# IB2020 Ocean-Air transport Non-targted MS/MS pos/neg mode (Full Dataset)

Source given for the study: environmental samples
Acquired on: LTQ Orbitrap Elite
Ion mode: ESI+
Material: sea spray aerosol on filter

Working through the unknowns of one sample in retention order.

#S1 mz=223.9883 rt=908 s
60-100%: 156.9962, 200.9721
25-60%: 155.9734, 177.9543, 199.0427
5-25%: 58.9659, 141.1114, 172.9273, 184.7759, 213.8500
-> Likely inorganic or metal-containing ion. Estimated probability 0.65.

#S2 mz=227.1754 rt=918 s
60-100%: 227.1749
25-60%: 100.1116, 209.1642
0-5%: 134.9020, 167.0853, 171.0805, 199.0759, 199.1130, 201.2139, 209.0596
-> Ion C12H23N2O2+, likely [M+H]+ of C12H22N2O2; structure open. A better scan would help confirm this. Estimated probability 0.83.
Annotated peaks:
  m/z 100.1116 C6H14N+ loss of C6H9NO2
  m/z 209.1642 C12H21N2O+ loss of H2O
  m/z 227.1749 C12H23N2O2+ precursor

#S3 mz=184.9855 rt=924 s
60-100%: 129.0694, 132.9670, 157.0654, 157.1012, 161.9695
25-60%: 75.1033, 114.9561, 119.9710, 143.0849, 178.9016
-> Likely inorganic or metal-containing ion. A better scan would help confirm this. Estimated probability 0.78.

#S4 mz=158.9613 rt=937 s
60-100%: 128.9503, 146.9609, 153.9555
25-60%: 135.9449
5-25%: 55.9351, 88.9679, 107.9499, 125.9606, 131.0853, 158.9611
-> Likely inorganic or metal-containing ion. Estimated probability 0.80.

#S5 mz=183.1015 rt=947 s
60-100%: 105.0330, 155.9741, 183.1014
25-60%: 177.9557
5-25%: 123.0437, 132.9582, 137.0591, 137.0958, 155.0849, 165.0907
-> Ion C10H15O3+, likely [M+H]+ of C10H14O3; structure open. Estimated probability 0.79.
Annotated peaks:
  m/z 105.0330 C7H5O+ loss of C3H10O2
  m/z 123.0437 C7H7O2+ loss of C3H8O
  m/z 137.0591 C8H9O2+ loss of C2H6O
  m/z 137.0958 C9H13O+ loss of CH2O2
  m/z 165.0907 C10H13O2+ loss of H2O
  m/z 183.1014 C10H15O3+ precursor

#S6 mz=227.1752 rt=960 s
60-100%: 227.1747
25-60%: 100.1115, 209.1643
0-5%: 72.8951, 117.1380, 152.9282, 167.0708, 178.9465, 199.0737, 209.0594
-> Tentatively 1,8-diazacyclotetradecane-2,7-dione, O=C1CCCCC(=O)NCCCCCCN1 (C12H22N2O2, [M+H]+). Estimated probability 0.63.
Annotated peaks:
  m/z 100.1115 C6H14N+ loss of C6H9NO2
  m/z 209.1643 C12H21N2O+ loss of H2O
  m/z 227.1747 C12H23N2O2+ precursor
Ranked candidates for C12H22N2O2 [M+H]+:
  1,8-diazacyclotetradecane-2,7-dione, O=C1CCCCC(=O)NCCCCCCN1 (0.63)
  other (0.37)

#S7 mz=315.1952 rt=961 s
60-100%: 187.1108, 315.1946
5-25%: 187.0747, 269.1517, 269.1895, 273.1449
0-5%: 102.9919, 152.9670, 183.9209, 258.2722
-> Tentatively CC(C)c1ccc2c(c1)C(=O)CC1C(C)(C(=O)O)CCCC21C (C20H26O3, [M+H]+). Estimated probability 0.55.
Annotated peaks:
  m/z 187.0747 C12H11O2+ loss of C8H16O
  m/z 187.1108 C13H15O+ loss of C7H12O2
  m/z 269.1517 C18H21O2+ loss of C2H6O
  m/z 269.1895 C19H25O+ loss of CH2O2
  m/z 315.1946 C20H27O3+ precursor
Ranked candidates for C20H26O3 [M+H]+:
  CC(C)c1ccc2c(c1)C(=O)CC1C(C)(C(=O)O)CCCC21C (0.55)
  CC(C)c1ccc2c(c1)C(=O)CC1C(C)(OC=O)CCCC21C (0.09)
  CC(C)c1cc2c(cc1O)C1(C)CCCC3(C)C(=O)OC(C2)C31 (0.05)
  CC(C)c1ccc2c(c1)C(=O)CC1(C)C(C(=O)O)CCCC21C (0.04)
  other (0.27)
